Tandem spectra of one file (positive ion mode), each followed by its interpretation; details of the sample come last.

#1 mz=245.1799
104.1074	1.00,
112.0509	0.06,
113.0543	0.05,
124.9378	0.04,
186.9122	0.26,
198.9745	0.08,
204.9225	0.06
Not annotated. RT = 0.3 min

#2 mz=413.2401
70.0658	0.89 <C4H8N+>,
74.0607	1.00 <C3H8NO+>,
86.0970	0.86 <C5H12N+>,
171.1130	0.20 <C8H15N2O2+>,
181.0973	0.19 <C9H13N2O2+>,
199.1077	0.18 <C9H15N2O3+>,
256.1292	0.29 <C11H18N3O4+>,
282.1448	0.32 <C13H20N3O4+>,
369.2132	0.89 <C17H29N4O5+ (loss of C2H4O)>,
395.2288	0.25 <C19H31N4O5+ (loss of H2O)>
Ion formula probably C19H33N4O6+. RT = 2.1 min

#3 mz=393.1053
86.0968	0.04 <C5H12N+>,
89.0600	0.05 <C4H9O2+>,
107.0495	0.04 <C7H7O+>,
117.0553	0.03 <C5H9O3+>,
120.0816	0.03 <C8H10N+>,
136.0618	0.06 <C4H10NO4+>,
149.0236	0.04 <C8H5O3+>,
150.0268	0.05,
244.0251	0.31,
393.1060	1.00 <C19H18N2NaO6+ (precursor)>
Ion formula probably C19H18N2NaO6+. Another ion of the same compound would help confirm this. RT = 2.4 min

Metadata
Organism: Mus musculus
Mass spectrometer: Q Exactive Plus
Material: lung tissue
Treatment: uninfected control
Health: healthy
Extract: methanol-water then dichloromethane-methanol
Latitude and longitude as deposited: 35.19 N, 97.44 W
Method: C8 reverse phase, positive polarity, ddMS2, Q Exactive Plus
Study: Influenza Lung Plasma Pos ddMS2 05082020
